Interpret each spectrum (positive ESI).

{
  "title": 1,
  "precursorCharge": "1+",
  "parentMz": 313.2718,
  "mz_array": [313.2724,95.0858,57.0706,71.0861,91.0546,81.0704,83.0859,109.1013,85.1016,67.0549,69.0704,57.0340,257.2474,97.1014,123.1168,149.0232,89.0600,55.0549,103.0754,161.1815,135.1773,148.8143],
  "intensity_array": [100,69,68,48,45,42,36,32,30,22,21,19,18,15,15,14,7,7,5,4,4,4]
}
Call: Probably MG 16:0, C19H38O4, as [M+H-H2O]+. Estimated probability 0.82. Retention 11.3 min.
Assigned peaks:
313.2724 = C19H37O3+ (precursor)
257.2474 = C16H33O2+ (C3H4O lost)
123.1168 = C9H15+
109.1013 = C8H13+
103.0754 = C5H11O2+
97.1014 = C7H13+
95.0858 = C7H11+
91.0546 = C7H7+
85.1016 = C6H13+
83.0859 = C6H11+
81.0704 = C6H9+
71.0861 = C5H11+
69.0704 = C5H9+
67.0549 = C5H7+
57.0706 = C4H9+
57.0340 = C3H5O+
55.0549 = C4H7+

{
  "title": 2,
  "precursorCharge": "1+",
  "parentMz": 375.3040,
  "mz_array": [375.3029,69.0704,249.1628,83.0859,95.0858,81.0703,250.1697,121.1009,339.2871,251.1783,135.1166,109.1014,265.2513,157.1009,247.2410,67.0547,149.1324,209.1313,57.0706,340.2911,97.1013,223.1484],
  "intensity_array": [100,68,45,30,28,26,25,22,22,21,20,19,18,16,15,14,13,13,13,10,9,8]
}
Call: Tentative composition C28H39+. This ion alone may not settle the call. Estimated probability 0.75. Retention 11.3 min.
Assigned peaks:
375.3029 = C28H39+ (precursor)
251.1783 = C19H23+
249.1628 = C19H21+
247.2410 = C18H31+
223.1484 = C17H19+
209.1313 = C16H17+
157.1009 = C12H13+
149.1324 = C11H17+
135.1166 = C10H15+
121.1009 = C9H13+
109.1014 = C8H13+
97.1013 = C7H13+
95.0858 = C7H11+
83.0859 = C6H11+
81.0703 = C6H9+
69.0704 = C5H9+
67.0547 = C5H7+
57.0706 = C4H9+

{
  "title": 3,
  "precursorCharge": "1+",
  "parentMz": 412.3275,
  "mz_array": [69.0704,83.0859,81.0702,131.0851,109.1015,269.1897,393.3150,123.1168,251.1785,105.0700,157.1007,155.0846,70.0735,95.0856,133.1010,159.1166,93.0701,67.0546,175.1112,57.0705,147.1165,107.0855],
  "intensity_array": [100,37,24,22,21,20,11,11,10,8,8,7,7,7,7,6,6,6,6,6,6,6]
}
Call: By mass alone: 159.1166 C12H15+, 157.1007 C12H13+, 147.1165 C11H15+, 133.1010 C10H13+, 131.0851 C10H11+, 123.1168 C9H15+, 109.1015 C8H13+, 107.0855 C8H11+, 105.0700 C8H9+, 95.0856 C7H11+, 93.0701 C7H9+, 83.0859 C6H11+, 81.0702 C6H9+, 69.0704 C5H9+, 67.0546 C5H7+, 57.0705 C4H9+. Retention 11.2 min.

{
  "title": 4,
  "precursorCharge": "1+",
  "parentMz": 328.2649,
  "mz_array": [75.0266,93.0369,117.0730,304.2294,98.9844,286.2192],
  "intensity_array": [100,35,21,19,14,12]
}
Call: Losses from the precursor: C3H6 to 286.2192. Ranked ion formulas (unconfirmed): C19H38NOS+, score 0.38. Retention 11.3 min.

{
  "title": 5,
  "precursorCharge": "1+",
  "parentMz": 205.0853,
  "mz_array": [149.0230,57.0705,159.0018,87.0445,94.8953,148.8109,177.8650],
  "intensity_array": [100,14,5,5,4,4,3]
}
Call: [M+H-H2O]+ of C12H14O4; best candidate, uncertain: Monobutyl phthalate, CCCCOC(=O)c1ccccc1C(=O)O. Estimated probability 0.65. Retention 11.3 min.
Assigned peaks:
149.0230 = C8H5O3+ (C4H8 lost)
87.0445 = C4H7O2+
57.0705 = C4H9+
Structure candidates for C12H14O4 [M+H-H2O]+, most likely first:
Monobutyl phthalate, CCCCOC(=O)c1ccccc1C(=O)O, p=0.65
none of these, p=0.35

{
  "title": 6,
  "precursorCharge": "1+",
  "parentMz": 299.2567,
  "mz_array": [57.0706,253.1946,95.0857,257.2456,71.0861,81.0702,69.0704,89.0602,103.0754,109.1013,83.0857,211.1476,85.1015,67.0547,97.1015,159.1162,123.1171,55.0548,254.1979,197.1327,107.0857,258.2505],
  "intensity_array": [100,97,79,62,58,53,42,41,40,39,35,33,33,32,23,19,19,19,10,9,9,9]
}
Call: Tentatively the lipid MG 15:0 (C18H36O4, [M+H-H2O]+). Estimated probability 0.66. Retention 11.3 min.
Assigned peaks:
159.1162 = C12H15+
123.1171 = C9H15+
109.1013 = C8H13+
107.0857 = C8H11+
103.0754 = C5H11O2+
97.1015 = C7H13+
95.0857 = C7H11+
85.1015 = C6H13+
83.0857 = C6H11+
81.0702 = C6H9+
71.0861 = C5H11+
69.0704 = C5H9+
67.0547 = C5H7+
57.0706 = C4H9+
55.0548 = C4H7+

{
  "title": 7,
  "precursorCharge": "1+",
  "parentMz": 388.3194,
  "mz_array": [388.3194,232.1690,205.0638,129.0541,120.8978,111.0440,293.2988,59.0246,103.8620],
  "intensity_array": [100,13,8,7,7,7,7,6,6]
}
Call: Tentative composition C25H42NO2+. Retention 11.5 min.

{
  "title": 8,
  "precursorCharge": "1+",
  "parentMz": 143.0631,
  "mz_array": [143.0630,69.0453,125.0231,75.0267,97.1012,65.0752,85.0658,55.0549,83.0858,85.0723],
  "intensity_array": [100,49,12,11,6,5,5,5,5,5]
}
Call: C6H11N2S+; most likely C6H10N2S as [M+H]+. No structure assigned. This scan alone may not settle the call. Estimated probability 0.83. Retention 11.4 min.
Assigned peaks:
143.0630 = C6H11N2S+ (precursor)
83.0858 = C6H11+ (N2S lost)
75.0267 = C3H7S+ (C3H4N2 lost)
69.0453 = C3H5N2+ (C3H6S lost)
55.0549 = C4H7+ (C2H4N2S lost)
Structure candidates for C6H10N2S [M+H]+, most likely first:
3-imidazol-1-ylpropane-1-thiol, SCCCn1ccnc1, p=0.21
1-imidazol-1-ylpropane-2-thiol, CC(S)Cn1ccnc1, p=0.03
none of these, p=0.76

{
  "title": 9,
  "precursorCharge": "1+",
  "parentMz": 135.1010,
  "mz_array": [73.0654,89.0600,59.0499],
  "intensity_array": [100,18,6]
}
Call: Likely 2-(2-Ethoxyethoxy)ethanol, CCOCCOCCO (C6H14O3, [M+H]+). Likely class: Organooxygen compounds. Estimated probability 0.80. Retention 11.4 min.
Assigned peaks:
89.0600 = C4H9O2+ (C2H6O lost)
73.0654 = C4H9O+ (*CCOCC)
59.0499 = C3H7O+ (C3H8O2 lost)
Structure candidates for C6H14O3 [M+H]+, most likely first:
2-(2-Ethoxyethoxy)ethanol, CCOCCOCCO, p=0.80
none of these, p=0.20

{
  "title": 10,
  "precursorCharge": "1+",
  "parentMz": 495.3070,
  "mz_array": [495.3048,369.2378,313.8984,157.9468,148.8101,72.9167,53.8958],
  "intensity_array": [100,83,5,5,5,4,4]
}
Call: Tentative composition C29H44NaO5+. This ion alone may not settle the call. Retention 11.2 min.

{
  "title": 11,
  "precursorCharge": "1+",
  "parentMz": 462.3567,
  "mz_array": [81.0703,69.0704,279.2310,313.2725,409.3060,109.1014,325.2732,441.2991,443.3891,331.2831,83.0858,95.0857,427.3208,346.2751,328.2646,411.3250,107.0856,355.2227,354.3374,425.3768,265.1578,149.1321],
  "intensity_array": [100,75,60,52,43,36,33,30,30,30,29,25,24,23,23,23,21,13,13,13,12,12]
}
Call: Tentative composition C28H48NO4+. Estimated probability 0.90. Retention 11.5 min.
Assigned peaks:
427.3208 = C28H43O3+ (H2O + NH3 lost)
354.3374 = C22H44NO2+
346.2751 = C22H36NO2+
331.2831 = C19H39O4+
328.2646 = C22H34NO+
325.2732 = C20H37O3+
313.2725 = C19H37O3+
279.2310 = C18H31O2+
149.1321 = C11H17+
109.1014 = C8H13+
107.0856 = C8H11+
95.0857 = C7H11+
83.0858 = C6H11+
81.0703 = C6H9+
69.0704 = C5H9+

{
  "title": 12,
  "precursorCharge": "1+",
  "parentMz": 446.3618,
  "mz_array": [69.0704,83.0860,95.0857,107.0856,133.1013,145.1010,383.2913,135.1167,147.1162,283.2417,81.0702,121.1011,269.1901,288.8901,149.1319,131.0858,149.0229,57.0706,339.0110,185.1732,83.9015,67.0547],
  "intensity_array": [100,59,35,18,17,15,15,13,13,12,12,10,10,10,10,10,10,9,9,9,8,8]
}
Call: C28H48NO3+; most likely C28H44O3 as [M+NH4]+. No structure assigned. Likely class: Steroids and steroid derivatives. Estimated probability 0.85. Retention 11.2 min.
Assigned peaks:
283.2417 = C21H31+
149.1319 = C11H17+
149.0229 = C8H5O3+
147.1162 = C11H15+
145.1010 = C11H13+
135.1167 = C10H15+
133.1013 = C10H13+
131.0858 = C10H11+
121.1011 = C9H13+
107.0856 = C8H11+
95.0857 = C7H11+
83.0860 = C6H11+
81.0702 = C6H9+
69.0704 = C5H9+
67.0547 = C5H7+
57.0706 = C4H9+
Structure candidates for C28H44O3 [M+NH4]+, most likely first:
Ergosterol peroxide, CC(C)C(C)C=CC(C)C1CCC2C1(C)CCC1C23C=CC2(CC(O)CCC12C)OO3, p=0.31
3beta,5alpha-dihydroxyergosta-7,22-dien-6-one, CC(C)C(C)C=CC(C)C1CCC2C3=CC(=O)C4(O)CC(O)CCC4(C)C3CCC21C, p=0.06
none of these, p=0.63

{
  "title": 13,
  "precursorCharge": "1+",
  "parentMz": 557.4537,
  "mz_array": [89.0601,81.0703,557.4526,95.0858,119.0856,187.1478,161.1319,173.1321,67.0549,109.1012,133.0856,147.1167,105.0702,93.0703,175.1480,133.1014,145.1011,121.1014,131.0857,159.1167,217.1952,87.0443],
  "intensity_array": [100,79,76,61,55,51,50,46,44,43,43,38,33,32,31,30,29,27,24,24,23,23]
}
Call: By mass alone: 173.1321 C13H17+, 161.1319 C12H17+, 159.1167 C12H15+, 147.1167 C11H15+, 145.1011 C11H13+, 133.1014 C10H13+, 133.0856 C6H13O3+, 131.0857 C10H11+, 121.1014 C9H13+, 119.0856 C9H11+, 109.1012 C8H13+, 105.0702 C8H9+, 95.0858 C7H11+, 93.0703 C7H9+, 89.0601 C4H9O2+, 87.0443 C4H7O2+, 81.0703 C6H9+, 67.0549 C5H7+. Retention 11.3 min.

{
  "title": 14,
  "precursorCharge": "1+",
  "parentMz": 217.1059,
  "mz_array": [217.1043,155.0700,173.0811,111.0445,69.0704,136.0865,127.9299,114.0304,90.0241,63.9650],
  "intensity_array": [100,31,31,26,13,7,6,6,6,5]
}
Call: Ranked ion formulas (unconfirmed): C10H17O5+, score 0.74. If right, neutral C10H16O5, [M+H]+. If C10H17O5+: main product ions: 173.0811 C8H13O4+, 155.0700 C8H11O3+, 111.0445 C6H7O2+, 69.0704 C5H9+. Retention 11.6 min.

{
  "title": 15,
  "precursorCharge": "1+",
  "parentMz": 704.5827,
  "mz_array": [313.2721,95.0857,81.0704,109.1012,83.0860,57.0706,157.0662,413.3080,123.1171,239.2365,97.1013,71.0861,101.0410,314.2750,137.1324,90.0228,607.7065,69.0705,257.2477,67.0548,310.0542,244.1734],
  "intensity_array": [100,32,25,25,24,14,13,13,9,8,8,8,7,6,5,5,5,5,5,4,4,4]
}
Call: By mass alone: 137.1324 C10H17+, 123.1171 C9H15+, 109.1012 C8H13+, 97.1013 C7H13+, 95.0857 C7H11+, 83.0860 C6H11+, 81.0704 C6H9+, 71.0861 C5H11+. Retention 11.3 min.

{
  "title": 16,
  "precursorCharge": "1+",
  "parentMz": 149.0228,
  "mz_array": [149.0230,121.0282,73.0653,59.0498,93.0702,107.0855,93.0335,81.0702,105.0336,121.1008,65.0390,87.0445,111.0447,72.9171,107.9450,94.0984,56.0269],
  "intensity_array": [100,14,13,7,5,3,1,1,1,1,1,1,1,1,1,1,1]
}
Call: Ion formula C8H5O3+; adduct and structure open. Retention 11.5 min.

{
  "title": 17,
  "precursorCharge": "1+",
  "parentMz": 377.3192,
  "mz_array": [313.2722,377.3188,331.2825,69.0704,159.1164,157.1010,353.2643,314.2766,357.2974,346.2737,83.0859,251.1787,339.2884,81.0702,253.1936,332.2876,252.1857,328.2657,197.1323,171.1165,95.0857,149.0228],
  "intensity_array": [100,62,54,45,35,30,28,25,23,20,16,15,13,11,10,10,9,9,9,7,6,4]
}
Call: Tentative composition C28H41+. Much of the strong signal is not assigned to this ion. Retention 11.3 min.

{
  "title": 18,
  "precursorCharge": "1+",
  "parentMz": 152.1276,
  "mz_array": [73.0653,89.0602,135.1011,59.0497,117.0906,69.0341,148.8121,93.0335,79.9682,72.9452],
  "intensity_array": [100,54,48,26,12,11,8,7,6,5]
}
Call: Likely 2-(2-Ethoxyethoxy)ethanol, CCOCCOCCO (C6H14O3, [M+NH4]+). Likely class: Organooxygen compounds. Estimated probability 0.80. Retention 11.5 min.
Assigned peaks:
135.1011 = C6H15O3+ (NH3 lost)
117.0906 = C6H13O2+ (H2O + NH3 lost)
89.0602 = C4H9O2+ (C2H9NO lost)
73.0653 = C4H9O+ (*CCOCC)
69.0341 = C4H5O+ (C2H13NO2 lost)
59.0497 = C3H7O+ (C3H11NO2 lost)
Structure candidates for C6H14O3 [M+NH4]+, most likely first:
2-(2-Ethoxyethoxy)ethanol, CCOCCOCCO, p=0.80
none of these, p=0.20

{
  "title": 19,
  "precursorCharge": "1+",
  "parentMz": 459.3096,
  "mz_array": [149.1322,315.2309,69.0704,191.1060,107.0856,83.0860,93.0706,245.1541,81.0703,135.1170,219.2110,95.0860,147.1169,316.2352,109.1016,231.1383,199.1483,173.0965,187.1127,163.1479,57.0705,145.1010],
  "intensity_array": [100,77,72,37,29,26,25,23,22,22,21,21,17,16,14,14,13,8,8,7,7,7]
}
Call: [M+H]+ of C28H42O5; a weak lead is Chaxine B, CC(C)C(C)C=CC(C)C1CCC2C(=CC(=O)OC3(C)CCC(O)CC3=O)C(=O)CCC21C or something close to it. Likely class: Prenol lipids. Estimated probability 0.50. Retention 11.2 min.
Assigned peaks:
315.2309 = C21H31O2+
245.1541 = C16H21O2+
231.1383 = C15H19O2+
219.2110 = C16H27+
199.1483 = C15H19+
191.1060 = C12H15O2+
173.0965 = C12H13O+
163.1479 = C12H19+
149.1322 = C11H17+
147.1169 = C11H15+
145.1010 = C11H13+
135.1170 = C10H15+
109.1016 = C8H13+
107.0856 = C8H11+
95.0860 = C7H11+
93.0706 = C7H9+
83.0860 = C6H11+
81.0703 = C6H9+
69.0704 = C5H9+
57.0705 = C4H9+
Structure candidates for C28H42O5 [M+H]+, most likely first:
Chaxine B, CC(C)C(C)C=CC(C)C1CCC2C(=CC(=O)OC3(C)CCC(O)CC3=O)C(=O)CCC21C, p=0.41
CC(C)C(C)C=CC(C)C1CCC2C(=CC(=O)OC3CCC(C)(O)C(=O)C3)C(=O)CCC21C, p=0.16
none of these, p=0.43

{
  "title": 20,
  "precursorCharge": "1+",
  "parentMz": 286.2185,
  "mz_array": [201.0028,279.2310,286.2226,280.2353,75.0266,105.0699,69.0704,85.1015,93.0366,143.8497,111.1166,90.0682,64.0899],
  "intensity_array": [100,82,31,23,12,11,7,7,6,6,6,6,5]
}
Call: By mass alone: 111.1166 C8H15+, 105.0699 C8H9+, 85.1015 C6H13+, 69.0704 C5H9+. Retention 11.4 min.

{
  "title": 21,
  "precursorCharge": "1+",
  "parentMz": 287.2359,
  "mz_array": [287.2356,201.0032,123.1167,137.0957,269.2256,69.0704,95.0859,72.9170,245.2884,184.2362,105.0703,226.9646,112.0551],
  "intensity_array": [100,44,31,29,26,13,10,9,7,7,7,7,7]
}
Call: Ion formula C20H31O+; adduct and structure open. Estimated probability 0.97. Retention 11.5 min.
Assigned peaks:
287.2356 = C20H31O+ (precursor)
269.2256 = C20H29+ (H2O lost)
137.0957 = C9H13O+
123.1167 = C9H15+
105.0703 = C8H9+
95.0859 = C7H11+
69.0704 = C5H9+
Structure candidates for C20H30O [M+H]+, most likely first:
CC1(C)CCCC2(C)C1CCC13C=CC1C1(CCC23)CO1, p=0.05
C=C1C(=O)C23CCC4C(C)(C)CCCC4(C)C2CCC1C3, p=0.04
2-cyclohexyl-1-[(4-methylphenyl)methyl]cyclohexan-1-ol, Cc1ccc(CC2(O)CCCCC2C2CCCCC2)cc1, p=0.04
none of these, p=0.87

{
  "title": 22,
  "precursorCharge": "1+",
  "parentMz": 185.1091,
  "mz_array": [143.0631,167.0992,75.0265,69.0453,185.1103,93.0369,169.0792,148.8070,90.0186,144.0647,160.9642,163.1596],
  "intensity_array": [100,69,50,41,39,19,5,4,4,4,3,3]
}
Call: Losses from the precursor: H2O to 167.0992, C3H6 to 143.0631. Retention 11.5 min.

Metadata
The study covers: Bacteria, Fungi
Instrument: Q Exactive Plus
Preparation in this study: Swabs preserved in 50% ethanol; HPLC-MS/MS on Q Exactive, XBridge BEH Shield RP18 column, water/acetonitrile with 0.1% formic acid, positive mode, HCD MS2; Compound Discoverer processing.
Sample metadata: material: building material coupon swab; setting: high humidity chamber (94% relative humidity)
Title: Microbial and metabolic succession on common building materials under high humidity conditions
